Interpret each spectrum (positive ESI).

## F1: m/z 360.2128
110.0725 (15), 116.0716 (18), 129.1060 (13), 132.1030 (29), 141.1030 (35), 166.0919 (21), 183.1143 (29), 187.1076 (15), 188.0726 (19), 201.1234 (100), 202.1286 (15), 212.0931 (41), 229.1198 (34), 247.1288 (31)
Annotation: Likely formula C16H29N3O6 ([M+H]+, ion C16H30N3O6+). Estimated probability 0.76. RT = 2.9 min.
Structure candidates for C16H29N3O6 [M+H]+, most likely first: Asp-Ile-Leu, CCC(C)C(NC(=O)C(N)CC(=O)O)C(=O)NC(CC(C)C)C(=O)O: 0.18 | Asp-Leu-Leu, CC(C)CC(NC(=O)C(CC(C)C)NC(=O)C(N)CC(=O)O)C(=O)O: 0.17 | Asp-Ile-Ile, CCC(C)C(NC(=O)C(NC(=O)C(N)CC(=O)O)C(C)CC)C(=O)O: 0.11 | Leu-Asp-Leu, CC(C)CC(N)C(=O)NC(CC(=O)O)C(=O)NC(CC(C)C)C(=O)O: 0.06 | Asp-Leu-Ile, CCC(C)C(NC(=O)C(CC(C)C)NC(=O)C(N)CC(=O)O)C(=O)O: 0.05 | none of these: 0.43
Peak assignments: 247.1288: C10H19N2O5+ | 229.1198: C10H17N2O4+ | 212.0931: C10H14NO4+ | 201.1234: C9H17N2O3+ | 188.0726: C11H10NO2+ | 187.1076: C8H15N2O3+ | 183.1143: C9H15N2O2+ | 141.1030: C7H13N2O+ | 132.1030: C6H14NO2+ | 116.0716: C5H10NO2+ | 110.0725: C5H8N3+

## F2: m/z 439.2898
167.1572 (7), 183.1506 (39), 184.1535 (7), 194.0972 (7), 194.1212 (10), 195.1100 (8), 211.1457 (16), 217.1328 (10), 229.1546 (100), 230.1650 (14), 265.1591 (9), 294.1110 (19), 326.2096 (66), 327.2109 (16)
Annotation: Likely formula C22H38N4O5 ([M+H]+, ion C22H39N4O5+). This scan alone may not settle the call. Estimated probability 0.93. RT = 3.1 min.
Structure candidates for C22H38N4O5 [M+H]+, most likely first: CC(C)CC(N)C(=O)N1CCCC1C(=O)N1CCCC1C(=O)NC(CC(C)C)C(=O)O: 0.11 | CCC(C)C(N)C(=O)N1CCCC1C(=O)N1CCCC1C(=O)NC(CC(C)C)C(=O)O (in silico): 0.06 | CCC(C)C(N)C(=O)N1CCCC1C(=O)N1CCCC1C(=O)NC(C(=O)O)C(C)CC (in silico): 0.05 | CCC(C)C(NC(=O)C1CCCN1C(=O)C1CCCN1C(=O)C(N)CC(C)C)C(=O)O (in silico): 0.03 | none of these: 0.75
Peak assignments: 265.1591: C19H21O+ | 230.1650: C14H20N3+ | 229.1546: C11H21N2O3+ | 217.1328: C13H17N2O+ | 211.1457: C11H19N2O2+ | 195.1100: C5H15N4O4+ | 194.0972: C14H12N+ | 183.1506: C10H19N2O+

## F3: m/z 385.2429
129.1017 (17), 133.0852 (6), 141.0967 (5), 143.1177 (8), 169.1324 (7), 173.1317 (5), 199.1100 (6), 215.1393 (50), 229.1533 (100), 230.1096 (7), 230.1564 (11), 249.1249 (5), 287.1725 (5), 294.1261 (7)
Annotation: Likely formula C18H32N4O5 ([M+H]+, ion C18H33N4O5+). This scan alone may not settle the call. Estimated probability 0.92. RT = 2.8 min.
Structure candidates for C18H32N4O5 [M+H]+, most likely first: CCC(C)C(NC(=O)C1CCCN1C(=O)CNC(=O)C(N)C(C)C)C(=O)O (in silico): 0.08 | CC(C)CC(NC(=O)C1CCCN1C(=O)CNC(=O)C(N)C(C)C)C(=O)O (in silico): 0.04 | none of these: 0.88
Peak assignments: 287.1725: C12H23N4O4+ | 229.1533: C11H21N2O3+ | 215.1393: C10H19N2O3+ | 199.1100: C9H15N2O3+ | 173.1317: C13H17+ | 143.1177: C7H15N2O+ | 129.1017: C6H13N2O+

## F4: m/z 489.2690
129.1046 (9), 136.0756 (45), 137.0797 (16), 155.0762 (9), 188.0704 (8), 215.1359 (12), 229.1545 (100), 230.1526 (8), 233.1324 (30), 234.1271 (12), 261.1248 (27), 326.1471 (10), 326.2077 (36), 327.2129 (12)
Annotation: Likely formula C25H36N4O6 ([M+H]+, ion C25H37N4O6+). Estimated probability 0.90. RT = 3.0 min.
Structure candidates for C25H36N4O6 [M+H]+, most likely first: CCC(C)C(NC(=O)C1CCCN1C(=O)C1CCCN1C(=O)C(N)Cc1ccc(O)cc1)C(=O)O (in silico): 0.06 | CC(C)CC(NC(=O)C1CCCN1C(=O)C1CCCN1C(=O)C(N)Cc1ccc(O)cc1)C(=O)O (in silico): 0.04 | none of these: 0.90
Peak assignments: 326.2077: C16H28N3O4+ | 261.1248: C14H17N2O3+ | 234.1271: C17H16N+ | 233.1324: C18H17+ | 229.1545: C11H21N2O3+ | 188.0704: C11H10NO2+ | 136.0756: C8H10NO+

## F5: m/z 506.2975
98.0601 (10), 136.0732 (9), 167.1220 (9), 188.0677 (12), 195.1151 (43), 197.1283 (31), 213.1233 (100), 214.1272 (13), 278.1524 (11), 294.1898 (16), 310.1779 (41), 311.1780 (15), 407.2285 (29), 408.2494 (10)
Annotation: Likely formula C25H39N5O6 ([M+H]+, ion C25H40N5O6+). This scan alone may not settle the call. Estimated probability 0.93. RT = 2.3 min.
Structure candidates for C25H39N5O6 [M+H]+, most likely first: CC(C)C(N)C(=O)N1CCCC1C(=O)N1CCCC1C(=O)N1CCCC1C(=O)N1CCCC1C(=O)O (in silico): 0.18 | none of these: 0.82
Peak assignments: 408.2494: C21H34N3O5+ | 407.2285: C20H31N4O5+ | 310.1779: C15H24N3O4+ | 294.1898: C13H28NO6+ | 213.1233: C10H17N2O3+ | 197.1283: C10H17N2O2+ | 195.1151: C10H15N2O2+ | 188.0677: C6H10N3O4+ | 98.0601: C5H8NO+

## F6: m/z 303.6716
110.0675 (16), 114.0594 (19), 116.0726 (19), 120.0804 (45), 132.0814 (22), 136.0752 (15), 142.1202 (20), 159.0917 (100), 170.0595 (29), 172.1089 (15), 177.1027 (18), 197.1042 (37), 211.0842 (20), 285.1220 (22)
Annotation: Not annotated. RT = 2.6 min

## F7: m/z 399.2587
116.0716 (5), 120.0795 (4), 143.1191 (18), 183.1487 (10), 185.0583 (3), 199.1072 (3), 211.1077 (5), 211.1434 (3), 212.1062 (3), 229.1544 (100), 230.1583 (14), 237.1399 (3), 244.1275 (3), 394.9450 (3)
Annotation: Likely formula C19H34N4O5 ([M+H]+, ion C19H35N4O5+). Estimated probability 0.85. RT = 3.2 min.
Structure candidates for C19H34N4O5 [M+H]+, most likely first: CCC(C)C(NC(=O)C1CCCN1C(=O)C(NC(=O)C(C)N)C(C)C)C(=O)O: 0.22 | CCC(C)C(NC(=O)C1CCCN1C(=O)C(NC(=O)CN)C(C)CC)C(=O)O (in silico): 0.03 | none of these: 0.75
Peak assignments: 229.1544: C11H21N2O3+ | 211.1077: C10H15N2O3+ | 183.1487: C10H19N2O+ | 143.1191: C7H15N2O+ | 116.0716: C5H10NO2+

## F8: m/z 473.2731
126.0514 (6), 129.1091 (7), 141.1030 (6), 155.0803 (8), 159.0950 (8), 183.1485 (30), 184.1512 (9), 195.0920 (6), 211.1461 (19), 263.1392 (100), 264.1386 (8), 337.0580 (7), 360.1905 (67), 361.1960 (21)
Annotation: Likely formula C25H36N4O5 ([M+H]+, ion C25H37N4O5+). This scan alone may not settle the call. Estimated probability 0.90. RT = 3.3 min.
Peak assignments: 360.1905: C19H26N3O4+ | 264.1386: C18H18NO+ | 263.1392: C14H19N2O3+ | 211.1461: C11H19N2O2+ | 195.0920: C13H11N2+ | 183.1485: C10H19N2O+ | 141.1030: C7H13N2O+

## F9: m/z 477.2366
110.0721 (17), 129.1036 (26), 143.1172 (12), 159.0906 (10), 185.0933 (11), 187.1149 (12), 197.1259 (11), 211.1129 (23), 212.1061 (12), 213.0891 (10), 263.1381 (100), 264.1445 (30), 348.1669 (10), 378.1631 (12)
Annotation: Best ion formula, uncertain: C23H33N4O7+. This scan alone may not settle the call. Estimated probability 0.79. RT = 2.9 min.
Peak assignments: 264.1445: C11H22NO6+ | 213.0891: C9H13N2O4+ | 211.1129: C15H15O+ | 197.1259: C5H17N4O4+ | 185.0933: C8H13N2O3+ | 143.1172: C7H15N2O+ | 129.1036: C6H13N2O+ | 110.0721: C5H8N3+

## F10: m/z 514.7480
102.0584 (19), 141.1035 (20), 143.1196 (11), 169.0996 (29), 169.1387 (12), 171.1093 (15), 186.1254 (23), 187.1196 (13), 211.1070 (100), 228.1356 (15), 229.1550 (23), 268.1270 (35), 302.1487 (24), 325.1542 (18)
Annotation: Small ions: 143.1196 C7H15N2O+, 141.1035 C7H13N2O+. RT = 3.0 min

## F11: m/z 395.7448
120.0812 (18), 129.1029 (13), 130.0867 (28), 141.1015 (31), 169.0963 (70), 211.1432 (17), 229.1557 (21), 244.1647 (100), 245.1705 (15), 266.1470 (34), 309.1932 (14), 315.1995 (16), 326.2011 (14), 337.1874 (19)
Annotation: Small ions: 120.0812 C8H10N+. Commonly read as 120.0812 (phenylalanine immonium), though other structures fit. RT = 2.5 min

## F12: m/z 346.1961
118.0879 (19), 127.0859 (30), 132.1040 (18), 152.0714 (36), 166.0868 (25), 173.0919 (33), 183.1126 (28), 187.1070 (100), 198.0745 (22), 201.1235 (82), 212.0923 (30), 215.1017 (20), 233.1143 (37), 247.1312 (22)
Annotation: Best ion formula, uncertain: C15H28N3O6+. Estimated probability 0.57. RT = 2.4 min.
Structure candidates for C15H27N3O6 [M+H]+, most likely first: Leu-Asp-Val, CC(C)CC(N)C(=O)NC(CC(=O)O)C(=O)NC(C(=O)O)C(C)C: 0.22 | Val-Asp-Ile, CCC(C)C(NC(=O)C(CC(=O)O)NC(=O)C(N)C(C)C)C(=O)O: 0.07 | Ile-Asp-Val, CCC(C)C(N)C(=O)NC(CC(=O)O)C(=O)NC(C(=O)O)C(C)C: 0.05 | Asp-Val-Ile, CCC(C)C(NC(=O)C(NC(=O)C(N)CC(=O)O)C(C)C)C(=O)O: 0.03 | none of these: 0.63
Peak assignments: 247.1312: C10H19N2O5+ | 233.1143: C9H17N2O5+ | 215.1017: C9H15N2O4+ | 212.0923: C10H14NO4+ | 201.1235: C9H17N2O3+ | 187.1070: C8H15N2O3+ | 183.1126: C9H15N2O2+ | 173.0919: C7H13N2O3+ | 166.0868: C9H12NO2+ | 152.0714: C8H10NO2+ | 127.0859: C6H11N2O+ | 118.0879: C5H12NO2+

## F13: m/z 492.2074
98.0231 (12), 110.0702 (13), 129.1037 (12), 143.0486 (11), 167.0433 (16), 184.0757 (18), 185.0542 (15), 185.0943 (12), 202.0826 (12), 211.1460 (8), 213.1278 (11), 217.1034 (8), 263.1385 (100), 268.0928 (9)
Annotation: Small ions: 129.1037 C6H13N2O+. RT = 2.7 min

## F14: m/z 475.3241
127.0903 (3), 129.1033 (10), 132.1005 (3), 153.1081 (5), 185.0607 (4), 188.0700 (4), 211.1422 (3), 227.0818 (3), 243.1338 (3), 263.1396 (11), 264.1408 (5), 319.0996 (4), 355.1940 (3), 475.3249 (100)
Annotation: Likely formula C24H44N4O4 ([M+Na]+, ion C24H44N4NaO4+). This ion alone may not settle the call. Estimated probability 0.70. RT = 3.1 min.
Peak assignments: 475.3249: precursor | 185.0607: C12H9O2+ | 129.1033: C6H13N2O+

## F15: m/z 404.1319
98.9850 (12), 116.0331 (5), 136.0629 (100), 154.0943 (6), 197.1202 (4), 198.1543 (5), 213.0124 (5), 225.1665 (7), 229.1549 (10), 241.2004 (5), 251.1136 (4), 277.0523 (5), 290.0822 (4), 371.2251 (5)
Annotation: Likely formula C14H22N5O7P ([M+H]+, ion C14H23N5O7P+). This scan alone may not settle the call. Estimated probability 0.71. RT = 1.9 min.
Structure candidates for C14H22N5O7P [M+H]+, most likely first: B-Factor, CCCCOP(=O)(O)OC1C(CO)OC(n2cnc3c(N)ncnc32)C1O: 0.25 | CCOP(=O)(OCC)OCC1OC(n2cnc3c(N)ncnc32)C(O)C1O: 0.07 | CCCCOP(=O)(O)OCC1OC(n2cnc3c(N)ncnc32)C(O)C1O: 0.03 | none of these: 0.65
Peak assignments: 229.1549: C11H21N2O3+

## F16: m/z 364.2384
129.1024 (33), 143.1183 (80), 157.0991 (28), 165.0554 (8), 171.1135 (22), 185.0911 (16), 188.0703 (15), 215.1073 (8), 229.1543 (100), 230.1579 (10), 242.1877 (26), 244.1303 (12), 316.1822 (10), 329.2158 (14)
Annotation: Best ion formula, uncertain: C23H30N3O+. This scan alone may not settle the call. Some main peaks are unassigned, so the spectrum may be mixed. RT = 3.1 min

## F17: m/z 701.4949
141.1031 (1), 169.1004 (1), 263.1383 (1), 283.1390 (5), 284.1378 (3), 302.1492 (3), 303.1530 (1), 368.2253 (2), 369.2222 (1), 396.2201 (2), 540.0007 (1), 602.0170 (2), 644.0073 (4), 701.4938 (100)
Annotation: Tentatively O=C1CCCCCNC(=O)CCCCCNC(=O)CCCCCNC(=O)CCCCCNC(=O)CCCCCNC(=O)CCCCCN1 (C36H66N6O6, [M+Na]+). This ion alone may not settle the call. Estimated probability 0.55. RT = 3.5 min.
Peak assignments: 701.4938: precursor | 396.2201: C16H31N5NaO5+ | 141.1031: C7H13N2O+

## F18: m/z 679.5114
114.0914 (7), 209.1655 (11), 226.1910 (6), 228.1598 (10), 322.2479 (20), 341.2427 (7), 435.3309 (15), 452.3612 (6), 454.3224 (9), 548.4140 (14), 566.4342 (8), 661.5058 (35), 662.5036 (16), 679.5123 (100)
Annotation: Best ion formula, uncertain: C36H67N6O6+. Estimated probability 0.81. RT = 3.4 min.
Peak assignments: 679.5123: precursor | 661.5058: C36H65N6O5+ | 548.4140: C30H54N5O4+ | 452.3612: C24H46N5O3+ | 228.1598: C12H22NO3+ | 226.1910: C12H24N3O+ | 209.1655: C12H21N2O+ | 114.0914: C6H12NO+

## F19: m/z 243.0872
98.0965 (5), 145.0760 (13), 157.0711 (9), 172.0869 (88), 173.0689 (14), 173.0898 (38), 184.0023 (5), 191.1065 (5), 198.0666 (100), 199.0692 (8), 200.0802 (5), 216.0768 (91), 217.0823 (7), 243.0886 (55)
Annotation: [M+H]+ of C12H10N4O2, probably lumichrome, Cc1cc2nc3[nH]c(=O)[nH]c(=O)c3nc2cc1C. Estimated probability 0.86. RT = 3.3 min.
Structure candidates for C12H10N4O2 [M+H]+, most likely first: lumichrome, Cc1cc2nc3[nH]c(=O)[nH]c(=O)c3nc2cc1C: 0.86 | none of these: 0.14
Peak assignments: 243.0886: precursor | 216.0768: C11H10N3O2+ | 198.0666: C11H8N3O+ | 172.0869: C10H10N3+ | 145.0760: C9H9N2+

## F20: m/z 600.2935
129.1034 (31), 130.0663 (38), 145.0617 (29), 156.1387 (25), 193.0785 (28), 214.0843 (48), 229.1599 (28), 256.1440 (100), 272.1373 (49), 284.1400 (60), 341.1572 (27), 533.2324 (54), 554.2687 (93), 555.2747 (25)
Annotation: Small ions: 130.0663 C9H8N+. Commonly read as 130.0663 (indole methylene), though other structures fit. RT = 3.1 min

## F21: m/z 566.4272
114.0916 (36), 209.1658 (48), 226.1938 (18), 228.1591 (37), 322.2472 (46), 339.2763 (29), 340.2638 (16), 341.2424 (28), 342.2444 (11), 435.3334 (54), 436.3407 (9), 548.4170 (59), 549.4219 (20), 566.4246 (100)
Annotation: Likely formula C30H55N5O5 ([M+H]+, ion C30H56N5O5+). Estimated probability 0.81. RT = 3.3 min.
Structure candidates for C30H55N5O5 [M+H]+, most likely first: O=C1CCCCCNC(=O)CCCCCNC(=O)CCCCCNC(=O)CCCCCNC(=O)CCCCCN1: 0.45 | none of these: 0.55
Peak assignments: 566.4246: precursor | 548.4170: C30H54N5O4+ | 435.3334: C24H43N4O3+ | 341.2424: C18H33N2O4+ | 339.2763: C18H35N4O2+ | 228.1591: C12H22NO3+ | 209.1658: C12H21N2O+ | 114.0916: C6H12NO+

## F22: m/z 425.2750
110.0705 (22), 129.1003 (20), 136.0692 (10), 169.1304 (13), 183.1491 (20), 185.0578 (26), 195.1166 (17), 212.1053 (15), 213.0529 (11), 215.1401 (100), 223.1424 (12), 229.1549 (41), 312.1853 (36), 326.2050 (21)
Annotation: Likely formula C21H36N4O5 ([M+H]+, ion C21H37N4O5+). Likely class: Polypeptides. This scan alone may not settle the call. Estimated probability 0.91. RT = 2.8 min.
Structure candidates for C21H36N4O5 [M+H]+, most likely first: CCC(C)C(N)C(=O)N1CCCC1C(=O)N1CCCC1C(=O)NC(C(=O)O)C(C)C (in silico): 0.08 | CC(C)CC(N)C(=O)N1CCCC1C(=O)N1CCCC1C(=O)NC(C(=O)O)C(C)C (in silico): 0.05 | none of these: 0.87
Peak assignments: 229.1549: C11H21N2O3+ | 215.1401: C10H19N2O3+ | 213.0529: C8H9N2O5+ | 195.1166: C15H15+ | 185.0578: C7H9N2O4+ | 183.1491: C10H19N2O+ | 110.0705: C5H8N3+

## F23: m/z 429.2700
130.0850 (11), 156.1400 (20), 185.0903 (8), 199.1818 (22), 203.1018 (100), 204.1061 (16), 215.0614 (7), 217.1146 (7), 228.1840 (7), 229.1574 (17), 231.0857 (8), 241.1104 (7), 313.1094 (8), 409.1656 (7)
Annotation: Likely formula C20H36N4O6 ([M+H]+, ion C20H37N4O6+). This scan alone may not settle the call. Estimated probability 0.89. RT = 2.1 min.
Peak assignments: 203.1018: C8H15N2O4+ | 199.1818: C11H23N2O+ | 156.1400: C9H18NO+

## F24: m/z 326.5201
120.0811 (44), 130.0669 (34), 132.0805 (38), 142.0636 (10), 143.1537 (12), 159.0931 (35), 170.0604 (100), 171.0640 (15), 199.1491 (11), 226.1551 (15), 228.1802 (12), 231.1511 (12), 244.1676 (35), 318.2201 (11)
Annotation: Small ions: 120.0811 C8H10N+. Commonly read as 120.0811 (phenylalanine immonium), though other structures fit. RT = 2.9 min

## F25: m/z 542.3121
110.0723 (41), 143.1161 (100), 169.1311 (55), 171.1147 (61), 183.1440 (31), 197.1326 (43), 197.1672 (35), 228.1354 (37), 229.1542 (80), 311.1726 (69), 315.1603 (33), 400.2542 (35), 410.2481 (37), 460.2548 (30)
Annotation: Unassigned. RT = 2.9 min

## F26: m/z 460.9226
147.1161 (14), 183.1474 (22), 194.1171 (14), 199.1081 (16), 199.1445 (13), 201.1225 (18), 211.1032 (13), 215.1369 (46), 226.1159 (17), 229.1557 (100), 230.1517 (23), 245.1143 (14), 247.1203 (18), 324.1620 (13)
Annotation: Not annotated. RT = 2.6 min

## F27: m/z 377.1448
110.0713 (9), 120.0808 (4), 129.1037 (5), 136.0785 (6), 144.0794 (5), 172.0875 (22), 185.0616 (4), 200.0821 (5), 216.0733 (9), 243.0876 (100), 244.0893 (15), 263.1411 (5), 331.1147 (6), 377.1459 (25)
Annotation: Tentatively Riboflavin, Cc1cc2nc3c(=O)[nH]c(=O)nc-3n(CC(O)C(O)C(O)CO)c2cc1C (C17H20N4O6, [M+H]+). Estimated probability 0.66. RT = 2.6 min.
Structure candidates for C17H20N4O6 [M+H]+, most likely first: Riboflavin, Cc1cc2nc3c(=O)[nH]c(=O)nc-3n(CC(O)C(O)C(O)CO)c2cc1C: 0.66 | Cc1cc2nc(-c3nnco3)c(=O)n(CC(O)C(O)C(O)CO)c2cc1C: 0.09 | Cc1cc2nc3[nH]c(=O)n(CC(O)C(O)C(O)CO)c(=O)c3nc2cc1C: 0.06 | Cc1cccc2c1nc1c(=O)n(C)c(=O)nc-1n2CC(O)C(O)C(O)CO: 0.04 | none of these: 0.15
Peak assignments: 377.1459: precursor | 263.1411: C14H19N2O3+ | 200.0821: C11H10N3O+ | 172.0875: C10H10N3+ | 129.1037: C6H13N2O+ | 120.0808: C8H10N+ | 110.0713: C5H8N3+

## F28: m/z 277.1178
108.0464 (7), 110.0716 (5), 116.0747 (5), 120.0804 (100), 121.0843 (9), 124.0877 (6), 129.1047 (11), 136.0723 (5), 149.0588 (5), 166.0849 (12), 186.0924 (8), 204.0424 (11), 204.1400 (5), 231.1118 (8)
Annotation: Best ion formula, uncertain: C14H17N2O4+. Estimated probability 0.84. RT = 2.8 min.
Structure candidates for C14H18N2O5 [M+H-H2O]+, most likely first: Glutamylphenylalanine, NC(CCC(=O)NC(Cc1ccccc1)C(=O)O)C(=O)O: 0.21 | none of these: 0.79
Peak assignments: 231.1118: C13H15N2O2+ | 186.0924: C12H12NO+ | 149.0588: C9H9O2+ | 120.0804: C8H10N+

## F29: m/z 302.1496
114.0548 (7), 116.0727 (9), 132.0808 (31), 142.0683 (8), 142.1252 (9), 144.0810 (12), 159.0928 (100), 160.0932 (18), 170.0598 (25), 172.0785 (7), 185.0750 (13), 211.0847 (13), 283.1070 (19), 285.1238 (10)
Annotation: Tentatively trp-pro, NC(Cc1c[nH]c2ccccc12)C(=O)N1CCCC1C(=O)O or a related isomer (C16H19N3O3, [M+H]+). Likely class: Carboxylic acids and derivatives. Estimated probability 0.66. RT = 2.7 min.
Structure candidates for C16H19N3O3 [M+H]+, most likely first: trp-pro, NC(Cc1c[nH]c2ccccc12)C(=O)N1CCCC1C(=O)O: 0.66 | none of these: 0.34
Peak assignments: 285.1238: C16H17N2O3+ | 170.0598: C11H8NO+ | 159.0928: C10H11N2+ | 144.0810: C10H10N+ | 132.0808: C9H10N+ | 114.0548: C5H8NO2+

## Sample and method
Organism or sample type: Bacillus subtilis
Mass spectrometer: maXis
Study design: Bacillus subtilis EA-CB0015 morphotype strains (ML, S, T, and the combined MLDT) were compared with the wild type. Intracellular and extracellular methanol-water extracts were profiled by LC-MS/MS to see how metabolite profiles differ between morphotypes.
This injection: genotype: morphotype ML; strain: EA-CB0015
Title: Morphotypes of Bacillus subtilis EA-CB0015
